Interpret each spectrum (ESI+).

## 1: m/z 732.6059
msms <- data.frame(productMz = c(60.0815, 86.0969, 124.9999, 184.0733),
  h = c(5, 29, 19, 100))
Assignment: Ion formula probably C41H84N2O6P+. What was isolated is the M+1 isotope of that ion. Eluted at 3.9 min.

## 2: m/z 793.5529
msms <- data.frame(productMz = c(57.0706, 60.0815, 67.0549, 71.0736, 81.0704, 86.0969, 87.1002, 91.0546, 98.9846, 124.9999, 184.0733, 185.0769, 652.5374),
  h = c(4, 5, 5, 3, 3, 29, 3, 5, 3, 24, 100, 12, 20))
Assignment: Losses from the precursor: C2H8NO4P to 652.5374. Ion formula probably C45H79NO8P+. What was isolated is the M+1 isotope of that ion. Eluted at 3.9 min.

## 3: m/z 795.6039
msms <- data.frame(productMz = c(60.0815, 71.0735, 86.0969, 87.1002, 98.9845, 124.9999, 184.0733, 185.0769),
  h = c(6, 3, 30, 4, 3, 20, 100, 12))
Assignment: Ion formula probably C45H84N2O7P+. This ion alone may not settle the call. Eluted at 4.0 min.

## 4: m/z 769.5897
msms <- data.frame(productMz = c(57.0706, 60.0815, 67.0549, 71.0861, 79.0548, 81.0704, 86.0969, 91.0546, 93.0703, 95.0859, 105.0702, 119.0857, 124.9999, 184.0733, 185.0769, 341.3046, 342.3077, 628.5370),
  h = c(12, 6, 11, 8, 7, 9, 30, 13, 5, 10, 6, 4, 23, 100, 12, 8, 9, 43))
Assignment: Likely the lipid PC O-36:4 (C44H82NO7P, [M+H]+). What was isolated is the M+1 isotope of that ion. Eluted at 4.1 min.

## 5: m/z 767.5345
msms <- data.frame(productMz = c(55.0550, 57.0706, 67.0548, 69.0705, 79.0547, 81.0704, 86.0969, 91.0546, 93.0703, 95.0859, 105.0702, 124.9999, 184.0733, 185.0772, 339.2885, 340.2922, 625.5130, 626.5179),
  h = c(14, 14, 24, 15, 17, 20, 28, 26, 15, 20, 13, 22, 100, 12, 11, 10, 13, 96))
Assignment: Losses from the precursor: C2H8NO4P to 626.5179. Small ions: 95.0859 C7H11+, 93.0703 C7H9+, 91.0546 C7H7+, 86.0969 C5H12N+, 81.0704 C6H9+, 79.0547 C6H7+, 69.0705 C5H9+, 67.0548 C5H7+. Possible markers: 91.0546 (benzyl or tropylium). Eluted at 4.1 min.

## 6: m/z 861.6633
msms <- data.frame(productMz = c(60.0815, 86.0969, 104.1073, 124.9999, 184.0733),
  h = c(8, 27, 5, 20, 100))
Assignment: Small ions: 104.1073 C5H14NO+, 86.0969 C5H12N+, 60.0815 C3H10N+. Eluted at 4.2 min.

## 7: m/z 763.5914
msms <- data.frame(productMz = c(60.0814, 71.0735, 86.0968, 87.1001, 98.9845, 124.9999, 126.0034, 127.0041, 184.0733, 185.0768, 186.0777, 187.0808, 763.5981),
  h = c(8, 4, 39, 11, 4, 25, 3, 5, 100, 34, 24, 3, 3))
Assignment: Assigned ions: 184.0733 C5H15NO4P+, 124.9999 C2H6O4P+, 86.0968 C5H12N+, 60.0814 C3H10N+. Ion formula probably C41H84N2O8P+. Eluted at 4.4 min.

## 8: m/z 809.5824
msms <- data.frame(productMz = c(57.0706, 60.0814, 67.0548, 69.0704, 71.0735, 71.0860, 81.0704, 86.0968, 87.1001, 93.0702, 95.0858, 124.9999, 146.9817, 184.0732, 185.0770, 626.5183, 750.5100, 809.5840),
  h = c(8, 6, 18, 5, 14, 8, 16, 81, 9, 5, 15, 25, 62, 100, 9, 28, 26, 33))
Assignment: Small ions: 95.0858 C7H11+, 86.0968 C5H12N+, 81.0704 C6H9+, 71.0860 C5H11+, 69.0704 C5H9+, 67.0548 C5H7+, 60.0814 C3H10N+, 57.0706 C4H9+. Eluted at 4.5 min.

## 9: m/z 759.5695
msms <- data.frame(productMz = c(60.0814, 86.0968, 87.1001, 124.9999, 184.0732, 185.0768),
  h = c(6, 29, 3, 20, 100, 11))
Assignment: Small ions: 86.0968 C5H12N+, 60.0814 C3H10N+. Eluted at 4.6 min.

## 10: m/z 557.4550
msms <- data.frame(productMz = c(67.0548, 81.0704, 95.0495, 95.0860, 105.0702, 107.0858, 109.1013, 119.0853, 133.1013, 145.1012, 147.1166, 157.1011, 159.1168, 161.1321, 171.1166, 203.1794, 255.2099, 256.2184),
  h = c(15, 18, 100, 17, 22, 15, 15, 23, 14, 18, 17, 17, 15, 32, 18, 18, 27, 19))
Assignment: Peaks explained: 161.1321 C12H17+, 95.0495 C6H7O+. Ion formula probably C36H61O4+. Eluted at 4.9 min.

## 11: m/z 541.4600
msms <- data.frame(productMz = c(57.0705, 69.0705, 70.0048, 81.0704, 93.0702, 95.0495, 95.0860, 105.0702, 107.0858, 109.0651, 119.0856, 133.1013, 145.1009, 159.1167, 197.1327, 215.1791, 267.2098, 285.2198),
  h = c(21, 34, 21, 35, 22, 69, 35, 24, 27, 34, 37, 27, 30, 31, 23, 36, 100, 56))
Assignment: Fragment formulas: 119.0856 C9H11+, 95.0495 C6H7O+. Composition C36H61O3+; not identified further. Eluted at 4.9 min.
Chance of each structure for C36H60O3 [M+H]+: CCCCCCCCCCCCCCCC(=O)OCC=C(C)C=CC=C(C)C=CC12OC1(C)CCCC2(C)C, p=0.16; none of these, p=0.84

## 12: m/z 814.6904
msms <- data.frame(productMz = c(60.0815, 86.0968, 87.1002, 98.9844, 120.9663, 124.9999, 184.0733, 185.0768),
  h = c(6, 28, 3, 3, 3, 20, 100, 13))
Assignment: [M+H]+ of SM 42:2;O2, C47H93N2O6P. What was isolated is the M+1 isotope of that ion. Eluted at 5.5 min.

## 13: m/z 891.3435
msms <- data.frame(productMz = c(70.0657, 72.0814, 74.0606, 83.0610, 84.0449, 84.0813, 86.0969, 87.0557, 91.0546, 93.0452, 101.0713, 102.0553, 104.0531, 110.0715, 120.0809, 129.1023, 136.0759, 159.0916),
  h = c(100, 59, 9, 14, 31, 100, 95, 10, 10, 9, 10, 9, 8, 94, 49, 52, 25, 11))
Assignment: Small ions: 120.0809 C8H10N+, 110.0715 C5H8N3+, 86.0969 C5H12N+, 84.0813 C5H10N+, 84.0449 C4H6NO+, 83.0610 C4H7N2+, 72.0814 C4H10N+, 70.0657 C4H8N+. Possible markers: 120.0809 (phenylalanine immonium), 110.0715 (histidine immonium), 84.0813 (lysine or pipecolate immonium). Eluted at 5.8 min.

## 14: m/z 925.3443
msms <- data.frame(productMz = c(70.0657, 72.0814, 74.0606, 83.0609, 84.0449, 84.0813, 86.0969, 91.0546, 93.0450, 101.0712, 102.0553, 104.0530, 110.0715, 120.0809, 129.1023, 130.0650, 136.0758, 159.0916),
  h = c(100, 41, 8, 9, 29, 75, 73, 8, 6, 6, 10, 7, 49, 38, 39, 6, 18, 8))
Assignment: Small ions: 120.0809 C8H10N+, 110.0715 C5H8N3+, 102.0553 C4H8NO2+, 86.0969 C5H12N+, 84.0813 C5H10N+, 84.0449 C4H6NO+, 72.0814 C4H10N+, 70.0657 C4H8N+. Possible markers: 120.0809 (phenylalanine immonium), 110.0715 (histidine immonium), 84.0813 (lysine or pipecolate immonium). Eluted at 5.8 min.

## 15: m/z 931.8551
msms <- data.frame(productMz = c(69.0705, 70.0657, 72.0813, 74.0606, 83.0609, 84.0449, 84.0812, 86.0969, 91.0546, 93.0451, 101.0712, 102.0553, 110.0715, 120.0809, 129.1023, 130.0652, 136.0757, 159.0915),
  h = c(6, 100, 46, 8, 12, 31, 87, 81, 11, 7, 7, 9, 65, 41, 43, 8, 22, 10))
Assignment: Small ions: 120.0809 C8H10N+, 110.0715 C5H8N3+, 86.0969 C5H12N+, 84.0812 C5H10N+, 84.0449 C4H6NO+, 83.0609 C4H7N2+, 72.0813 C4H10N+, 70.0657 C4H8N+. Possible markers: 120.0809 (phenylalanine immonium), 110.0715 (histidine immonium), 86.0969 (leucine or isoleucine immonium). Eluted at 5.9 min.

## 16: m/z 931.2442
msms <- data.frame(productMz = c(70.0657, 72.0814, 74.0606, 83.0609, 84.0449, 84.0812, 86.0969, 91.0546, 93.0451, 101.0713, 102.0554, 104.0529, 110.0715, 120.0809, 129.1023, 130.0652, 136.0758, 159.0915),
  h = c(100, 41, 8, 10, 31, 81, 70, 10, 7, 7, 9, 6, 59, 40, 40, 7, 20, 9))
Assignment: Small ions: 120.0809 C8H10N+, 110.0715 C5H8N3+, 86.0969 C5H12N+, 84.0812 C5H10N+, 84.0449 C4H6NO+, 83.0609 C4H7N2+, 72.0814 C4H10N+, 70.0657 C4H8N+. Possible markers: 120.0809 (phenylalanine immonium), 110.0715 (histidine immonium), 84.0812 (lysine or pipecolate immonium). Eluted at 5.9 min.

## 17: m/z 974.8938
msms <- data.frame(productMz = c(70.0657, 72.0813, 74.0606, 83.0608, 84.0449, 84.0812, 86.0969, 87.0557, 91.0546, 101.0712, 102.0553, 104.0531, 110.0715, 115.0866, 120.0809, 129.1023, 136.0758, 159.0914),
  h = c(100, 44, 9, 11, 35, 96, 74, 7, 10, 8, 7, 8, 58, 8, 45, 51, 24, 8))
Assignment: Small ions: 120.0809 C8H10N+, 110.0715 C5H8N3+, 86.0969 C5H12N+, 84.0812 C5H10N+, 84.0449 C4H6NO+, 83.0608 C4H7N2+, 72.0813 C4H10N+, 70.0657 C4H8N+. Possible markers: 120.0809 (phenylalanine immonium), 110.0715 (histidine immonium), 84.0812 (lysine or pipecolate immonium). Eluted at 5.9 min.

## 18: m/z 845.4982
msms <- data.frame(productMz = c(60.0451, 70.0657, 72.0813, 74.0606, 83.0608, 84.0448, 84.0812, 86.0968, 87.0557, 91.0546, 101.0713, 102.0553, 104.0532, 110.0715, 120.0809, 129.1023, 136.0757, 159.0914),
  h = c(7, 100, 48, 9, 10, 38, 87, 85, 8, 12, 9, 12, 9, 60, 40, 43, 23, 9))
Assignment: Small ions: 120.0809 C8H10N+, 110.0715 C5H8N3+, 102.0553 C4H8NO2+, 86.0968 C5H12N+, 84.0812 C5H10N+, 84.0448 C4H6NO+, 72.0813 C4H10N+, 70.0657 C4H8N+. Possible markers: 120.0809 (phenylalanine immonium), 110.0715 (histidine immonium), 86.0968 (leucine or isoleucine immonium). Eluted at 5.9 min.

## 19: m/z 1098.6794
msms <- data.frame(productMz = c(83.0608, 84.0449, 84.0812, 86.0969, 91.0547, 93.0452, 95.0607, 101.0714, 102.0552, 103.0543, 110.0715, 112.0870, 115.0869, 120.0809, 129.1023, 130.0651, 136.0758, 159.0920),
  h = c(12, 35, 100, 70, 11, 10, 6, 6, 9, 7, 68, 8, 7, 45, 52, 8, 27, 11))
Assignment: Small ions: 159.0920 C10H11N2+, 120.0809 C8H10N+, 110.0715 C5H8N3+, 91.0547 C7H7+, 86.0969 C5H12N+, 84.0812 C5H10N+, 84.0449 C4H6NO+, 83.0608 C4H7N2+. Possible markers: 120.0809 (phenylalanine immonium), 110.0715 (histidine immonium), 86.0969 (leucine or isoleucine immonium). Eluted at 5.9 min.

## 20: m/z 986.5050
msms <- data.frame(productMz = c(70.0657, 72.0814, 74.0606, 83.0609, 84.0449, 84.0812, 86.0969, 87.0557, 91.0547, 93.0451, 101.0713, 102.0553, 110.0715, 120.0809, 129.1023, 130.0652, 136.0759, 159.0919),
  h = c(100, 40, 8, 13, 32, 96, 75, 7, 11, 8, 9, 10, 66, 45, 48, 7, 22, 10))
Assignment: Small ions: 120.0809 C8H10N+, 110.0715 C5H8N3+, 86.0969 C5H12N+, 84.0812 C5H10N+, 84.0449 C4H6NO+, 83.0609 C4H7N2+, 72.0814 C4H10N+, 70.0657 C4H8N+. Possible markers: 120.0809 (phenylalanine immonium), 110.0715 (histidine immonium), 86.0969 (leucine or isoleucine immonium). Eluted at 6.0 min.

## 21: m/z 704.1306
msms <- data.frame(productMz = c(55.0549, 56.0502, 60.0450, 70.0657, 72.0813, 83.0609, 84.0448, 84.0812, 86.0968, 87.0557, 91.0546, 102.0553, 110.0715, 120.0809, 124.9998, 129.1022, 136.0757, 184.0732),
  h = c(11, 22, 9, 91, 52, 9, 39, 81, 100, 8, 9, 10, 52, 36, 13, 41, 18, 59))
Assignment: Small ions: 120.0809 C8H10N+, 110.0715 C5H8N3+, 86.0968 C5H12N+, 84.0812 C5H10N+, 84.0448 C4H6NO+, 72.0813 C4H10N+, 70.0657 C4H8N+, 56.0502 C3H6N+. Possible markers: 120.0809 (phenylalanine immonium), 110.0715 (histidine immonium), 84.0812 (lysine or pipecolate immonium). Eluted at 6.0 min.

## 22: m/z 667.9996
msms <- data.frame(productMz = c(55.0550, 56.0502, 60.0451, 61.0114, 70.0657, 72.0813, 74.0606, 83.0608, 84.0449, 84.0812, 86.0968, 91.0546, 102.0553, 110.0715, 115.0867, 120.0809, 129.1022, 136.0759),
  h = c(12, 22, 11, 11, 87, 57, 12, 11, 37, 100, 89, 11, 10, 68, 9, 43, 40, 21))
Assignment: Small ions: 120.0809 C8H10N+, 110.0715 C5H8N3+, 86.0968 C5H12N+, 84.0812 C5H10N+, 84.0449 C4H6NO+, 72.0813 C4H10N+, 70.0657 C4H8N+, 56.0502 C3H6N+. Possible markers: 120.0809 (phenylalanine immonium), 110.0715 (histidine immonium), 86.0968 (leucine or isoleucine immonium). Eluted at 6.0 min.

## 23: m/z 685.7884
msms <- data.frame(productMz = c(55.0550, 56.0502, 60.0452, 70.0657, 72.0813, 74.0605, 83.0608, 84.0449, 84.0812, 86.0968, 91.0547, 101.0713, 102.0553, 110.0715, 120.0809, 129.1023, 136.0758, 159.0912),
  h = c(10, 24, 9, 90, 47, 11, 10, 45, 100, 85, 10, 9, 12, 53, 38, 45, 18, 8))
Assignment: Small ions: 120.0809 C8H10N+, 110.0715 C5H8N3+, 86.0968 C5H12N+, 84.0812 C5H10N+, 84.0449 C4H6NO+, 72.0813 C4H10N+, 70.0657 C4H8N+, 56.0502 C3H6N+. Possible markers: 120.0809 (phenylalanine immonium), 110.0715 (histidine immonium), 86.0968 (leucine or isoleucine immonium). Eluted at 6.0 min.

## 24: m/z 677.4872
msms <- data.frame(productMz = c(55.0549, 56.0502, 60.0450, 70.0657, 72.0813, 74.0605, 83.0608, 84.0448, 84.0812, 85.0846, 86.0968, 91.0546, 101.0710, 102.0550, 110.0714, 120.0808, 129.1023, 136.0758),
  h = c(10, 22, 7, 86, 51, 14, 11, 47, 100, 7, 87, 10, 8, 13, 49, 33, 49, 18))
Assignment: Small ions: 120.0808 C8H10N+, 110.0714 C5H8N3+, 86.0968 C5H12N+, 84.0812 C5H10N+, 84.0448 C4H6NO+, 72.0813 C4H10N+, 70.0657 C4H8N+, 56.0502 C3H6N+. Possible markers: 120.0808 (phenylalanine immonium), 110.0714 (histidine immonium), 86.0968 (leucine or isoleucine immonium). Ranked ion formulas (unconfirmed): C42H65N2O5+, score 0.17. Eluted at 6.0 min.

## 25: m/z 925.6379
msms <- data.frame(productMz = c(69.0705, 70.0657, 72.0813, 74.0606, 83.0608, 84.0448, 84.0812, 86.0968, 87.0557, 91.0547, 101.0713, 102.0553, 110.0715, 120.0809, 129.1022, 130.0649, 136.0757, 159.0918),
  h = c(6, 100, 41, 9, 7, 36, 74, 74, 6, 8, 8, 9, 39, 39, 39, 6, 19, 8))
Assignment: Small ions: 120.0809 C8H10N+, 110.0715 C5H8N3+, 86.0968 C5H12N+, 84.0812 C5H10N+, 84.0448 C4H6NO+, 74.0606 C3H8NO+, 72.0813 C4H10N+, 70.0657 C4H8N+. Possible markers: 120.0809 (phenylalanine immonium), 110.0715 (histidine immonium), 86.0968 (leucine or isoleucine immonium). Eluted at 6.0 min.

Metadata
Source: Golden Syrian hamster
Instrument: Q Exactive Plus
Health: infected with Leishmania donovani
Method: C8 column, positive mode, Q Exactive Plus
Material: liver
Treatment: antibiotics
Project: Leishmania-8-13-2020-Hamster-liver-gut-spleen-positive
